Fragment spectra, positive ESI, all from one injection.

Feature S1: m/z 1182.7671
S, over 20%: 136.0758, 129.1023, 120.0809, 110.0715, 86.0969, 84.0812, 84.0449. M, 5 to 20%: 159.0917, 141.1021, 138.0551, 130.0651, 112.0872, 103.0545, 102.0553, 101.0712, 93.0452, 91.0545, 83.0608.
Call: Fragments with one fitting formula: 159.0917 C10H11N2+, 130.0651 C9H8N+, 120.0809 C8H10N+, 112.0872 C5H10N3+, 110.0715 C5H8N3+, 103.0545 C8H7+, 102.0553 C4H8NO2+, 101.0712 C4H9N2O+, 93.0452 C5H5N2+, 91.0545 C7H7+, 86.0969 C5H12N+, 84.0812 C5H10N+, 84.0449 C4H6NO+, 83.0608 C4H7N2+. No confident formula. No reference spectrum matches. Elutes at 2.5 min.

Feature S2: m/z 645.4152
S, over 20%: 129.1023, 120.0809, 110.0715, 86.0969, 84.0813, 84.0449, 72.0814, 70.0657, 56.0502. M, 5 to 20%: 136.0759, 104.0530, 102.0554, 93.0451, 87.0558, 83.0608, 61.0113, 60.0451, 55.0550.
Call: Fragments with one fitting formula: 120.0809 C8H10N+, 110.0715 C5H8N3+, 102.0554 C4H8NO2+, 93.0451 C5H5N2+, 87.0558 C3H7N2O+, 86.0969 C5H12N+, 84.0813 C5H10N+, 84.0449 C4H6NO+, 83.0608 C4H7N2+, 72.0814 C4H10N+, 70.0657 C4H8N+, 60.0451 C2H6NO+, 56.0502 C3H6N+, 55.0550 C4H7+. Formula candidates: C30H57N6O9+ (score 0.16, explains 94%). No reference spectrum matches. Elutes at 2.5 min.

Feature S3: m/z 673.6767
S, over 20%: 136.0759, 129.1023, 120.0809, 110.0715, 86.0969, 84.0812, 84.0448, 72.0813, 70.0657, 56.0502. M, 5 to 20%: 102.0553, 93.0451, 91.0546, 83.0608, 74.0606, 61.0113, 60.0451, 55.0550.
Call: Fragments with one fitting formula: 120.0809 C8H10N+, 110.0715 C5H8N3+, 102.0553 C4H8NO2+, 93.0451 C5H5N2+, 91.0546 C7H7+, 86.0969 C5H12N+, 84.0812 C5H10N+, 84.0448 C4H6NO+, 83.0608 C4H7N2+, 74.0606 C3H8NO+, 72.0813 C4H10N+, 70.0657 C4H8N+, 60.0451 C2H6NO+, 56.0502 C3H6N+, 55.0550 C4H7+. No confident formula. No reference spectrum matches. Elutes at 2.5 min.

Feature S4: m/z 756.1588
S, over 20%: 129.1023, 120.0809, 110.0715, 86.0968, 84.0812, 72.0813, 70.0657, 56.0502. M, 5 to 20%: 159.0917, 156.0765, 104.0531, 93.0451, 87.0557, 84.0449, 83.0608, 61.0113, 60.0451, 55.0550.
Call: Fragments with one fitting formula: 159.0917 C10H11N2+, 156.0765 C6H10N3O2+, 120.0809 C8H10N+, 110.0715 C5H8N3+, 93.0451 C5H5N2+, 87.0557 C3H7N2O+, 86.0968 C5H12N+, 84.0812 C5H10N+, 84.0449 C4H6NO+, 83.0608 C4H7N2+, 72.0813 C4H10N+, 70.0657 C4H8N+, 60.0451 C2H6NO+, 56.0502 C3H6N+, 55.0550 C4H7+. No confident formula. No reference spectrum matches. Elutes at 2.5 min.

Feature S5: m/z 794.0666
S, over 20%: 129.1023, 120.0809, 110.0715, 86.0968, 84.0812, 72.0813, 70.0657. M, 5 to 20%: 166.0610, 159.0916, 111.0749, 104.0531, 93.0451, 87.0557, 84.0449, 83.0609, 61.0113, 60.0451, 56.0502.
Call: Fragments with one fitting formula: 159.0916 C10H11N2+, 120.0809 C8H10N+, 110.0715 C5H8N3+, 93.0451 C5H5N2+, 87.0557 C3H7N2O+, 86.0968 C5H12N+, 84.0812 C5H10N+, 84.0449 C4H6NO+, 83.0609 C4H7N2+, 72.0813 C4H10N+, 70.0657 C4H8N+, 60.0451 C2H6NO+, 56.0502 C3H6N+. No confident formula. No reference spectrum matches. Elutes at 2.5 min.

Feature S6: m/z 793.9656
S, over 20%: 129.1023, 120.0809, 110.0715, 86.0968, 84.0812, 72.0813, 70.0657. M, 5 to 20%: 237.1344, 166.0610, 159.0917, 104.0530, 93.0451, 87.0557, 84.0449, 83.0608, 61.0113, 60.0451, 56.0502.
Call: Fragments with one fitting formula: 159.0917 C10H11N2+, 120.0809 C8H10N+, 110.0715 C5H8N3+, 93.0451 C5H5N2+, 87.0557 C3H7N2O+, 86.0968 C5H12N+, 84.0812 C5H10N+, 84.0449 C4H6NO+, 83.0608 C4H7N2+, 72.0813 C4H10N+, 70.0657 C4H8N+, 60.0451 C2H6NO+, 56.0502 C3H6N+. No confident formula. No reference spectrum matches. Elutes at 2.5 min.

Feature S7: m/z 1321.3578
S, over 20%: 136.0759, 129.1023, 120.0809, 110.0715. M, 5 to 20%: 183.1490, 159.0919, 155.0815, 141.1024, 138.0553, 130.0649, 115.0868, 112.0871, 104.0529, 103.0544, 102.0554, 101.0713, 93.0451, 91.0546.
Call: Fragments with one fitting formula: 159.0919 C10H11N2+, 138.0553 C7H8NO2+, 130.0649 C9H8N+, 120.0809 C8H10N+, 115.0868 C5H11N2O+, 112.0871 C5H10N3+, 110.0715 C5H8N3+, 103.0544 C8H7+, 102.0554 C4H8NO2+, 101.0713 C4H9N2O+, 93.0451 C5H5N2+, 91.0546 C7H7+. No confident formula. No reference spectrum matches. Elutes at 2.5 min.

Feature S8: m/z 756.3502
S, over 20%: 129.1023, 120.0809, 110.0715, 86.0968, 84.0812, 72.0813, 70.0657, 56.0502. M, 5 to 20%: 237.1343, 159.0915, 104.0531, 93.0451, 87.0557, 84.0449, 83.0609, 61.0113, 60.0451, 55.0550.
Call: Fragments with one fitting formula: 159.0915 C10H11N2+, 120.0809 C8H10N+, 110.0715 C5H8N3+, 93.0451 C5H5N2+, 87.0557 C3H7N2O+, 86.0968 C5H12N+, 84.0812 C5H10N+, 84.0449 C4H6NO+, 83.0609 C4H7N2+, 72.0813 C4H10N+, 70.0657 C4H8N+, 60.0451 C2H6NO+, 56.0502 C3H6N+, 55.0550 C4H7+. Formula candidates: C43H54N3O5S2+ (score 0.14, explains 100%). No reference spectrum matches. Elutes at 2.5 min.

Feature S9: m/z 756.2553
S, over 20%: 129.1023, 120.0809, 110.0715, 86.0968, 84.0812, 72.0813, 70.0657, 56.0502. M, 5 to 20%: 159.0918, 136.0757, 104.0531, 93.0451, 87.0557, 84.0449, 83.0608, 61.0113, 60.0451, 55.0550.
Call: Fragments with one fitting formula: 159.0918 C10H11N2+, 120.0809 C8H10N+, 110.0715 C5H8N3+, 93.0451 C5H5N2+, 87.0557 C3H7N2O+, 86.0968 C5H12N+, 84.0812 C5H10N+, 84.0449 C4H6NO+, 83.0608 C4H7N2+, 72.0813 C4H10N+, 70.0657 C4H8N+, 60.0451 C2H6NO+, 56.0502 C3H6N+, 55.0550 C4H7+. No confident formula. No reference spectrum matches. Elutes at 2.5 min.

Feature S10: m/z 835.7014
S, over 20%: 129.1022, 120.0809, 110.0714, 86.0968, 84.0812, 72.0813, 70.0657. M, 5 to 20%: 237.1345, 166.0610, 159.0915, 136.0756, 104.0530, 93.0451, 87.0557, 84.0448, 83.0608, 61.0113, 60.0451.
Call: Fragments with one fitting formula: 159.0915 C10H11N2+, 120.0809 C8H10N+, 110.0714 C5H8N3+, 93.0451 C5H5N2+, 87.0557 C3H7N2O+, 86.0968 C5H12N+, 84.0812 C5H10N+, 84.0448 C4H6NO+, 83.0608 C4H7N2+, 72.0813 C4H10N+, 70.0657 C4H8N+, 60.0451 C2H6NO+. No confident formula. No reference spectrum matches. Elutes at 2.5 min.

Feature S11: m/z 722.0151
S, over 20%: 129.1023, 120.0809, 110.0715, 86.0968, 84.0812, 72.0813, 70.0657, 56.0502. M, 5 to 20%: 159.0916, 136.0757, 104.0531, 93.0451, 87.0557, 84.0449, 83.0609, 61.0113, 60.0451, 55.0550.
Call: Fragments with one fitting formula: 159.0916 C10H11N2+, 120.0809 C8H10N+, 110.0715 C5H8N3+, 93.0451 C5H5N2+, 87.0557 C3H7N2O+, 86.0968 C5H12N+, 84.0812 C5H10N+, 84.0449 C4H6NO+, 83.0609 C4H7N2+, 72.0813 C4H10N+, 70.0657 C4H8N+, 60.0451 C2H6NO+, 56.0502 C3H6N+, 55.0550 C4H7+. No confident formula. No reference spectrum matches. Elutes at 2.5 min.

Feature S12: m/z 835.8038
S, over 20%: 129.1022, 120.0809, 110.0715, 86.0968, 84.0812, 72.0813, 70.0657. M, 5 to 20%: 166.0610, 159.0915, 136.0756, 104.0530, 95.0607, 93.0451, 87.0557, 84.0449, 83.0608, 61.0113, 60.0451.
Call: Fragments with one fitting formula: 159.0915 C10H11N2+, 120.0809 C8H10N+, 110.0715 C5H8N3+, 95.0607 C5H7N2+, 93.0451 C5H5N2+, 87.0557 C3H7N2O+, 86.0968 C5H12N+, 84.0812 C5H10N+, 84.0449 C4H6NO+, 83.0608 C4H7N2+, 72.0813 C4H10N+, 70.0657 C4H8N+, 60.0451 C2H6NO+. No confident formula. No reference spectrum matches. Elutes at 2.5 min.

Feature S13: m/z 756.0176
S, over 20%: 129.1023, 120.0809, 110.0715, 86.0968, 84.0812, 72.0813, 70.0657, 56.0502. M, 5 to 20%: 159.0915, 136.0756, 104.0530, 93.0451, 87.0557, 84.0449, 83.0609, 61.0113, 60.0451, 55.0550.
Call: Fragments with one fitting formula: 159.0915 C10H11N2+, 120.0809 C8H10N+, 110.0715 C5H8N3+, 93.0451 C5H5N2+, 87.0557 C3H7N2O+, 86.0968 C5H12N+, 84.0812 C5H10N+, 84.0449 C4H6NO+, 83.0609 C4H7N2+, 72.0813 C4H10N+, 70.0657 C4H8N+, 60.0451 C2H6NO+, 56.0502 C3H6N+, 55.0550 C4H7+. No confident formula. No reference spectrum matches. Elutes at 2.6 min.

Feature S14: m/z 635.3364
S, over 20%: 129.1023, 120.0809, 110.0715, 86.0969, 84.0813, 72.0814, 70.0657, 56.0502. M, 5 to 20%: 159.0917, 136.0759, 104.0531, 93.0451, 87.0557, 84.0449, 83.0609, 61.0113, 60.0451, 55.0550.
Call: Fragments with one fitting formula: 159.0917 C10H11N2+, 120.0809 C8H10N+, 110.0715 C5H8N3+, 93.0451 C5H5N2+, 87.0557 C3H7N2O+, 86.0969 C5H12N+, 84.0813 C5H10N+, 84.0449 C4H6NO+, 83.0609 C4H7N2+, 72.0814 C4H10N+, 70.0657 C4H8N+, 60.0451 C2H6NO+, 56.0502 C3H6N+, 55.0550 C4H7+. No confident formula. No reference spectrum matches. Elutes at 2.6 min.

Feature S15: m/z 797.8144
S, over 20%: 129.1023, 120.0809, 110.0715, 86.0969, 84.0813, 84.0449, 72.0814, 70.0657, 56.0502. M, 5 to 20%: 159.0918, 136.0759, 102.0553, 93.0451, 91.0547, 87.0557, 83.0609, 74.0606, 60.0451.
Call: Fragments with one fitting formula: 159.0918 C10H11N2+, 120.0809 C8H10N+, 110.0715 C5H8N3+, 102.0553 C4H8NO2+, 93.0451 C5H5N2+, 91.0547 C7H7+, 87.0557 C3H7N2O+, 86.0969 C5H12N+, 84.0813 C5H10N+, 84.0449 C4H6NO+, 83.0609 C4H7N2+, 74.0606 C3H8NO+, 72.0814 C4H10N+, 70.0657 C4H8N+, 60.0451 C2H6NO+, 56.0502 C3H6N+. No confident formula. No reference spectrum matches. Elutes at 2.6 min.

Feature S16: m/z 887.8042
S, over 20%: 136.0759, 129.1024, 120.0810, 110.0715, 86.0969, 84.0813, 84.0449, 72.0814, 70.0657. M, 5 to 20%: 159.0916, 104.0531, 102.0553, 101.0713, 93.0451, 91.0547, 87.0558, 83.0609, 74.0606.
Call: Fragments with one fitting formula: 159.0916 C10H11N2+, 120.0810 C8H10N+, 110.0715 C5H8N3+, 102.0553 C4H8NO2+, 101.0713 C4H9N2O+, 93.0451 C5H5N2+, 91.0547 C7H7+, 87.0558 C3H7N2O+, 86.0969 C5H12N+, 84.0813 C5H10N+, 84.0449 C4H6NO+, 83.0609 C4H7N2+, 74.0606 C3H8NO+, 72.0814 C4H10N+, 70.0657 C4H8N+. No confident formula. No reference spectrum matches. Elutes at 2.6 min.

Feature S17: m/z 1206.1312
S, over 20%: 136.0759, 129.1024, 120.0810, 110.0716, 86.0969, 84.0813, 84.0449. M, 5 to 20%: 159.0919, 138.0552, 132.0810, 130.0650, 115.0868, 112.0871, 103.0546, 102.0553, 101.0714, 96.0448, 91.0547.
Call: Fragments with one fitting formula: 159.0919 C10H11N2+, 132.0810 C9H10N+, 130.0650 C9H8N+, 120.0810 C8H10N+, 115.0868 C5H11N2O+, 112.0871 C5H10N3+, 110.0716 C5H8N3+, 103.0546 C8H7+, 102.0553 C4H8NO2+, 101.0714 C4H9N2O+, 96.0448 C5H6NO+, 91.0547 C7H7+, 86.0969 C5H12N+, 84.0813 C5H10N+, 84.0449 C4H6NO+. No confident formula. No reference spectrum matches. Elutes at 2.6 min.

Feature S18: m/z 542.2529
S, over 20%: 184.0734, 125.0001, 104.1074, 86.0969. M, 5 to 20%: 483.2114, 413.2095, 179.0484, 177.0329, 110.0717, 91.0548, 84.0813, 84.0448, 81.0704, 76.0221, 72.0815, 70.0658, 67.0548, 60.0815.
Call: Fragments with one fitting formula: 110.0717 C5H8N3+, 104.1074 C5H14NO+, 91.0548 C7H7+, 86.0969 C5H12N+, 84.0813 C5H10N+, 84.0448 C4H6NO+, 81.0704 C6H9+, 72.0815 C4H10N+, 70.0658 C4H8N+, 67.0548 C5H7+, 60.0815 C3H10N+. No confident formula. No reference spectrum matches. Elutes at 2.7 min.

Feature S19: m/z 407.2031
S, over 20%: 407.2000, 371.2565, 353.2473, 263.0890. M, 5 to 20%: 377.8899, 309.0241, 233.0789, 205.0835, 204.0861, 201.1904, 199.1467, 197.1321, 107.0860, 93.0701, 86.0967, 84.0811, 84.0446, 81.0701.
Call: Fragments with one fitting formula: 107.0860 C8H11+, 93.0701 C7H9+, 86.0967 C5H12N+, 84.0811 C5H10N+, 84.0446 C4H6NO+, 81.0701 C6H9+. No confident formula. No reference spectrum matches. Elutes at 2.7 min.

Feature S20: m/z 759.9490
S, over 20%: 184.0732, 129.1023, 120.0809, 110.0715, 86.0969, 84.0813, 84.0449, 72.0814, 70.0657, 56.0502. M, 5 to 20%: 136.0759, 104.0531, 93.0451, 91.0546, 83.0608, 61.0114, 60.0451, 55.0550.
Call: Fragments with one fitting formula: 120.0809 C8H10N+, 110.0715 C5H8N3+, 93.0451 C5H5N2+, 91.0546 C7H7+, 86.0969 C5H12N+, 84.0813 C5H10N+, 84.0449 C4H6NO+, 83.0608 C4H7N2+, 72.0814 C4H10N+, 70.0657 C4H8N+, 60.0451 C2H6NO+, 56.0502 C3H6N+, 55.0550 C4H7+. No confident formula. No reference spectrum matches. Elutes at 2.7 min.

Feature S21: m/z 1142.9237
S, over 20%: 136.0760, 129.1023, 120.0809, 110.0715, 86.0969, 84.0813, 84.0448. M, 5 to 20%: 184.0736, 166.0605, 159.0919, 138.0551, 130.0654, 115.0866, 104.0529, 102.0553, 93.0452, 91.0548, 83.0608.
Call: Fragments with one fitting formula: 159.0919 C10H11N2+, 136.0760 C8H10NO+, 130.0654 C9H8N+, 120.0809 C8H10N+, 115.0866 C5H11N2O+, 110.0715 C5H8N3+, 102.0553 C4H8NO2+, 93.0452 C5H5N2+, 91.0548 C7H7+, 86.0969 C5H12N+, 84.0813 C5H10N+, 84.0448 C4H6NO+, 83.0608 C4H7N2+. No confident formula. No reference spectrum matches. Elutes at 2.8 min.

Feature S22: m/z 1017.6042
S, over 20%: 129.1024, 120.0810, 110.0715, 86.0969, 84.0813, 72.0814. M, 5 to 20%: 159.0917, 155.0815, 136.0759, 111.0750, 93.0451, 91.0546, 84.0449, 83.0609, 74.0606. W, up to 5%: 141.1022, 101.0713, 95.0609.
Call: Fragments with one fitting formula: 159.0917 C10H11N2+, 120.0810 C8H10N+, 110.0715 C5H8N3+, 93.0451 C5H5N2+, 91.0546 C7H7+, 86.0969 C5H12N+, 84.0813 C5H10N+, 84.0449 C4H6NO+, 83.0609 C4H7N2+, 74.0606 C3H8NO+, 72.0814 C4H10N+. No confident formula. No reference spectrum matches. Elutes at 2.8 min.

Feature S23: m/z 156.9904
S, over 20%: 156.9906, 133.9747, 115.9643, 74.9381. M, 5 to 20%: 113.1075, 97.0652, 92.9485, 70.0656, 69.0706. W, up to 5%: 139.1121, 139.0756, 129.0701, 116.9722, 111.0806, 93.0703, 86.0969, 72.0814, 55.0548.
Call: Likely inorganic or metal-containing ion. Elutes at 2.8 min.

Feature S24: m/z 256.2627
S, over 20%: 256.2631 [C16H34NO+ (precursor)]. M, 5 to 20%: 95.0859 [C7H11+], 83.0860 [C6H11+], 81.0704 [C6H9+], 69.0705 [C5H9+], 67.0548 [C5H7+], 55.0550 [C4H7+]. W, up to 5%: 238.2521, 238.0991, 109.1014 [C8H13+], 97.1015 [C7H13+], 85.1015 [C6H13+], 71.0862 [C5H11+], 71.0497 [C4H7O+], 70.0658 [C4H8N+], 60.0450 [C2H6NO+], 57.0706 [C4H9+], 56.0502 [C3H6N+].
Call: Composition C16H34NO+; not identified further. Elutes at 2.8 min.
Candidates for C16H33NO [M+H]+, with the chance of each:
2-aminohexadec-3-en-1-ol, CCCCCCCCCCCCC=CC(N)CO (30%)
1-aminohexadecan-2-one, CCCCCCCCCCCCCCC(=O)CN (14%)
other (56%)

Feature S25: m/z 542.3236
S, over 20%: 542.3218 [C26H50NNaO7P+ (precursor)], 483.2478 [C23H41NaO7P+ (loss of C3H9N)], 337.2730, 184.0733, 146.9817 [C2H5NaO4P+], 104.1073 [C5H14NO+], 95.0859 [C7H11+], 86.0969 [C5H12N+], 81.0704 [C6H9+], 67.0548 [C5H7+]. M, 5 to 20%: 109.1014 [C8H13+], 93.0703 [C7H9+], 83.0860 [C6H11+], 79.0547 [C6H7+], 71.0735, 69.0705 [C5H9+], 57.0342 [C3H5O+], 55.0550 [C4H7+].
Call: Probably LPC 18:2, C26H50NO7P, as [M+Na]+. Elutes at 2.8 min.

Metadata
Mass spectrometer: Q Exactive Plus
Run type: pooled QC
Method: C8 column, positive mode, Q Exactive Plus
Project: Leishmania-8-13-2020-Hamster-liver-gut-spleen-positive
